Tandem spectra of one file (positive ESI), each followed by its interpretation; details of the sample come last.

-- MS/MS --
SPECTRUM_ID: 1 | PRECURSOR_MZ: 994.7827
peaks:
MZ 88.1130 INT 48 [C5H14N+];
MZ 116.1430 INT 1000 [C7H18N+];
MZ 429.3705 INT 237;
MZ 445.3689 INT 73 [C29H49O3+];
MZ 598.4861 INT 33;
MZ 647.4998 INT 33;
MZ 649.5167 INT 85;
MZ 673.5303 INT 36;
MZ 907.7227 INT 52 [C61H95O5+ (loss of C2H10NNaO)];
MZ 994.7761 INT 574 [C63H105NNaO6+ (precursor)]
Call: Best ion formula, uncertain: C63H105NNaO6+. Another ion of the same compound would help confirm this. Elutes at 601 s.

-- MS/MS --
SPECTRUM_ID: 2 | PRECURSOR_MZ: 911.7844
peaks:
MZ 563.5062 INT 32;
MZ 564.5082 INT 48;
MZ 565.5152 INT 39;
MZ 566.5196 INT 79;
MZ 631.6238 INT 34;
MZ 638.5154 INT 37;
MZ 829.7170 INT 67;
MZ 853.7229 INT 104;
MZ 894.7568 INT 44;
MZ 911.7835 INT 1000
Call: Best ion formula, uncertain: C58H104NO6+. What was isolated is the M+1 isotope of that ion. Elutes at 618 s.

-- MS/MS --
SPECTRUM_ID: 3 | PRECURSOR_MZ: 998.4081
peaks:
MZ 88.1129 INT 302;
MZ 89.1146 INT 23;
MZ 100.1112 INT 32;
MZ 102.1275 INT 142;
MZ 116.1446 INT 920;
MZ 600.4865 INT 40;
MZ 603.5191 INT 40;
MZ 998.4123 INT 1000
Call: Low-mass fragments fit 102.1275 C6H16N+, 88.1129 C5H14N+. Elutes at 626 s.

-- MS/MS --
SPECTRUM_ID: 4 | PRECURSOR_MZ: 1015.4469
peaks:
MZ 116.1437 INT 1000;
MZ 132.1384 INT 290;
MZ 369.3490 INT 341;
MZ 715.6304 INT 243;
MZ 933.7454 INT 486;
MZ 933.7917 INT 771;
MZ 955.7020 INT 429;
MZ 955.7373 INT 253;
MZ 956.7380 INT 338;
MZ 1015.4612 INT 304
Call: Low-mass fragments fit 132.1384 C7H18NO+, 116.1437 C7H18N+. Elutes at 626 s.

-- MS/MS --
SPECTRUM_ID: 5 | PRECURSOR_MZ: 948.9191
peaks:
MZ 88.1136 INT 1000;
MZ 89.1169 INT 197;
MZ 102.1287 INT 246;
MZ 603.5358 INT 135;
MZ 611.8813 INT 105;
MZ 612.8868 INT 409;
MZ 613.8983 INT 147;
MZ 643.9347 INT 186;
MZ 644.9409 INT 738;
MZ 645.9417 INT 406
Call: Low-mass fragments fit 102.1287 C6H16N+. Elutes at 636 s.

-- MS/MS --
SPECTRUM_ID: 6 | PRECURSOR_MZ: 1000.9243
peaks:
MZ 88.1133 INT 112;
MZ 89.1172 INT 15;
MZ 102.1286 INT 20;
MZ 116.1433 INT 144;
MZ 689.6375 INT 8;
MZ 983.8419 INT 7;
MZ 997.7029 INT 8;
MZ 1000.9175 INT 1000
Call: Low-mass fragments fit 116.1433 C7H18N+, 102.1286 C6H16N+. Elutes at 639 s.

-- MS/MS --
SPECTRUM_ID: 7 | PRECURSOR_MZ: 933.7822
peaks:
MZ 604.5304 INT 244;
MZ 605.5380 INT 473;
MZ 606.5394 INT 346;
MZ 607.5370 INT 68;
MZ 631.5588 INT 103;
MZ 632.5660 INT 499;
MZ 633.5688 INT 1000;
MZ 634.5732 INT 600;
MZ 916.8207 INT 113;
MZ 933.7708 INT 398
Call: The ion is C59H106NaO6+. Another ion of the same compound would help confirm this. Elutes at 645 s.

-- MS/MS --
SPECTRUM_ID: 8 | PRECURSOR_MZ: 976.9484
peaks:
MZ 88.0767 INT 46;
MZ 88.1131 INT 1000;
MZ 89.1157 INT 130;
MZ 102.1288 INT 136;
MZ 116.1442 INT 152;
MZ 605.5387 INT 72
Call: Low-mass fragments fit 116.1442 C7H18N+, 88.1131 C5H14N+. Elutes at 649 s.

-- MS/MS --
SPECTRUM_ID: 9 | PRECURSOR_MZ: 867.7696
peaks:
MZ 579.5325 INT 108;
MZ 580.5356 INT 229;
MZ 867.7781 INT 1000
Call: The ion is C55H104NaO5+. Another ion of the same compound would help confirm this. Elutes at 657 s.

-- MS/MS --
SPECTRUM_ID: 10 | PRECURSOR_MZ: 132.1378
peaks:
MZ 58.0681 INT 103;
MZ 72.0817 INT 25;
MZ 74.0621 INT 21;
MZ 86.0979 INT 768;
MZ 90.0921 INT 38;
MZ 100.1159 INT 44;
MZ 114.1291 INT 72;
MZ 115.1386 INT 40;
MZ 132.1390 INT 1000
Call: Best ion formula, uncertain: C7H18NO+. The call may need more than this one scan. Elutes at 660 s.

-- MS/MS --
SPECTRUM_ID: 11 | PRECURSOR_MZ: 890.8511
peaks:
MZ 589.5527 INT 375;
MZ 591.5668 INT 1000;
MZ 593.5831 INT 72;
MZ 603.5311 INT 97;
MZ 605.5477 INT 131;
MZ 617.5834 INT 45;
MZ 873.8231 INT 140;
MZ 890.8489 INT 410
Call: The ion is C57H112NO5+. Elutes at 668 s.

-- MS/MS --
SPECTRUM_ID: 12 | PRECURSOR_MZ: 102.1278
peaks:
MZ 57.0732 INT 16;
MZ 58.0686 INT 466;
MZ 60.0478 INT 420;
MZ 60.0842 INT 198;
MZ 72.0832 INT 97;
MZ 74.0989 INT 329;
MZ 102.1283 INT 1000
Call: Best ion formula, uncertain: C6H16N+. Much of the strong signal is not assigned to this ion. Elutes at 678 s.

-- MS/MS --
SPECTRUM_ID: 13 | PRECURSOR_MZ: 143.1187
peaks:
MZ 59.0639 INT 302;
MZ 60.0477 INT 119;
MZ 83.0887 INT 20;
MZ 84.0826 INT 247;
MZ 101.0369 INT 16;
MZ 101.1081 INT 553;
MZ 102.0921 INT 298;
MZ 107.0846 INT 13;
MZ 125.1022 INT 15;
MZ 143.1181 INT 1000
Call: Mass differences fit C2H2O to 101.1081. Low-mass fragments fit 102.0921 C5H12NO+, 101.1081 C5H13N2+. Elutes at 688 s.

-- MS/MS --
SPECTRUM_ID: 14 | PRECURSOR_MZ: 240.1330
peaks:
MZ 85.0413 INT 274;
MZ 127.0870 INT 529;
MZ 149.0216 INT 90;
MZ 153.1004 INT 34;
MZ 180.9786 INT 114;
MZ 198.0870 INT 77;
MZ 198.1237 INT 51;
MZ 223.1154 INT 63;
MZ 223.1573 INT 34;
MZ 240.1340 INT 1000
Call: Mass differences fit C3H6 to 198.0870. Low-mass fragments fit 127.0870 C6H11N2O+. Elutes at 780 s.

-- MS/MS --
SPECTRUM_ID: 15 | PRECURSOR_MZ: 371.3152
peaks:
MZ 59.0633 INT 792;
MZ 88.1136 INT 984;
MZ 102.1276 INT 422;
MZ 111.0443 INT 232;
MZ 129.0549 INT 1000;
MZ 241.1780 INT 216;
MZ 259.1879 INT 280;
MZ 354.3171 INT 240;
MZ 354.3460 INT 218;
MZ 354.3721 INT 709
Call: Low-mass fragments fit 129.0549 C6H9O3+, 111.0443 C6H7O2+, 102.1276 C6H16N+. Elutes at 792 s.

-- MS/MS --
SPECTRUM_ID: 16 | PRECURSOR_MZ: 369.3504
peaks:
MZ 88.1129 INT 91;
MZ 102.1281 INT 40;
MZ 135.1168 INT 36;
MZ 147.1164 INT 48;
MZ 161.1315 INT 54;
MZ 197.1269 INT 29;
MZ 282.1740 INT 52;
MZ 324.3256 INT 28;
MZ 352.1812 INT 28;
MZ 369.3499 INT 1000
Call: Best ion formula, uncertain: C27H45+. The call may need more than this one scan. Elutes at 799 s.

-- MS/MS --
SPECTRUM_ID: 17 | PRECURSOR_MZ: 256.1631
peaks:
MZ 89.0606 INT 62;
MZ 105.0339 INT 229 [C7H5O+ (loss of C5H17N3O2)];
MZ 113.9516 INT 182;
MZ 127.0874 INT 214 [C6H11N2O+ (loss of C6H11NO2)];
MZ 133.0871 INT 83;
MZ 154.9770 INT 316;
MZ 163.0750 INT 700 [C10H11O2+ (loss of C2H11N3O)];
MZ 214.1543 INT 120 [C10H20N3O2+ (loss of C2H2O)];
MZ 239.1403 INT 1000 [C12H19N2O3+ (loss of NH3)];
MZ 256.1662 INT 477 [C12H22N3O3+ (precursor)]
Call: Best ion formula, uncertain: C12H22N3O3+. Elutes at 810 s.

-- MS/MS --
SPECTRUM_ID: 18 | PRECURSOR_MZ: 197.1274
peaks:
MZ 88.1126 INT 143 [C5H14N+ (loss of C5H3NO2)];
MZ 113.0341 INT 291 [C4H5N2O2+ (loss of C6H12)];
MZ 113.9511 INT 177;
MZ 114.9548 INT 73;
MZ 141.0919 INT 81 [C8H13O2+ (loss of C2H4N2)];
MZ 154.9769 INT 114;
MZ 155.0818 INT 351 [C7H11N2O2+ (loss of C3H6)];
MZ 155.1166 INT 85;
MZ 155.9792 INT 184;
MZ 197.1288 INT 1000 [C10H17N2O2+ (precursor)]
Call: C10H17N2O2+; most likely C10H16N2O2 as [M+H]+. No structure assigned. Elutes at 815 s.

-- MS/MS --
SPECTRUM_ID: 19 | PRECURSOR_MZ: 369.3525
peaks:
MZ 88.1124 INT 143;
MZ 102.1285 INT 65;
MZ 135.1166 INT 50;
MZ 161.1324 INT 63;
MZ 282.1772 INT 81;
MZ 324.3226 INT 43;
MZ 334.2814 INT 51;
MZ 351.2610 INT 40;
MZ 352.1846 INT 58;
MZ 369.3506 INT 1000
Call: Low-mass fragments fit 161.1324 C12H17+, 135.1166 C10H15+, 102.1285 C6H16N+, 88.1124 C5H14N+. Elutes at 829 s.

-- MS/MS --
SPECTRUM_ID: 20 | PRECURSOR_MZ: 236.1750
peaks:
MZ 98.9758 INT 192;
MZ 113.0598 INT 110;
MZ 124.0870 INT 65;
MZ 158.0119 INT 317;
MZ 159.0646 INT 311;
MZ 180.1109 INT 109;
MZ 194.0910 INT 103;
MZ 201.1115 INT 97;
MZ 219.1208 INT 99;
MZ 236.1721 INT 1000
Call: Unassigned. Elutes at 906 s.

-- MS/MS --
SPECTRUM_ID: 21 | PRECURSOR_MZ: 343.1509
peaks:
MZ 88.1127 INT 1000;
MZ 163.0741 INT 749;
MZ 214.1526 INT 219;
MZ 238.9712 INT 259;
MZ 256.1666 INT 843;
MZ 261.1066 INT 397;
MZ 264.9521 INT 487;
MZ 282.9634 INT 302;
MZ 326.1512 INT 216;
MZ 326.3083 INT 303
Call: Low-mass fragments fit 88.1127 C5H14N+. Elutes at 924 s.

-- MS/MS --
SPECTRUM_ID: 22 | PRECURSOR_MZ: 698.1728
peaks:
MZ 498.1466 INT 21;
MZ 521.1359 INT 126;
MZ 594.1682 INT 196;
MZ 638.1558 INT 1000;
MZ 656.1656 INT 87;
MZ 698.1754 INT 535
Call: Mass differences fit C2H4O2 to 638.1558. Ranked ion formulas (unconfirmed): C24H37NNaO21+ (100% of fragment height). Elutes at 959 s.

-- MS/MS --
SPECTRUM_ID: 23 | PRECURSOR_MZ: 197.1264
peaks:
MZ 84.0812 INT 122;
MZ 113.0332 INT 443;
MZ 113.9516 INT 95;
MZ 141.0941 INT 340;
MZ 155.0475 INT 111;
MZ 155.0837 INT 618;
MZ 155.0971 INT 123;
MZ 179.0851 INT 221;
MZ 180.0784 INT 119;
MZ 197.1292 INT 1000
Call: Low-mass fragments fit 84.0812 C5H10N+. Commonly read as 84.0812 (lysine or pipecolate immonium), though other structures fit. Elutes at 1077 s.

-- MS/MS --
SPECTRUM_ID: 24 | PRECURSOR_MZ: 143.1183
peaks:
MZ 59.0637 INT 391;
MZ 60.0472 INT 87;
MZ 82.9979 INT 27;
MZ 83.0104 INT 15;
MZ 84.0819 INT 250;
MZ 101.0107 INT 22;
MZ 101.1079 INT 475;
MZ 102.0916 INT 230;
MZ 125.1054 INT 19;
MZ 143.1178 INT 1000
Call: The ion is C7H15N2O+. Elutes at 1094 s.

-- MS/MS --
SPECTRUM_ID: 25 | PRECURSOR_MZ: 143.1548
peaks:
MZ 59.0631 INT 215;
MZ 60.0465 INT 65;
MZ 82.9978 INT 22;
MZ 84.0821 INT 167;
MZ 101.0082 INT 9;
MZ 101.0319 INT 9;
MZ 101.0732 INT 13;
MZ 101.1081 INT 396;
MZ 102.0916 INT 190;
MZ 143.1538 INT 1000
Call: Mass differences fit C3H6 to 101.1081, C3H9N to 84.0821. Low-mass fragments fit 101.1081 C5H13N2+. Elutes at 1126 s.

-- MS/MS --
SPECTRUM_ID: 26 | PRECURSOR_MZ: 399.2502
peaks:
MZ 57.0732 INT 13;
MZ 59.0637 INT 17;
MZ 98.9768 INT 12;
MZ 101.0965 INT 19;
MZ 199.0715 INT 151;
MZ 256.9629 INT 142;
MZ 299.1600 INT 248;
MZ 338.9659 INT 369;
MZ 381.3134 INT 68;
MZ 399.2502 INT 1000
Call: Best ion formula, uncertain: C18H40O7P+. Elutes at 1129 s.

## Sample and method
Run type: pooled QC
Method: positive mode
Project: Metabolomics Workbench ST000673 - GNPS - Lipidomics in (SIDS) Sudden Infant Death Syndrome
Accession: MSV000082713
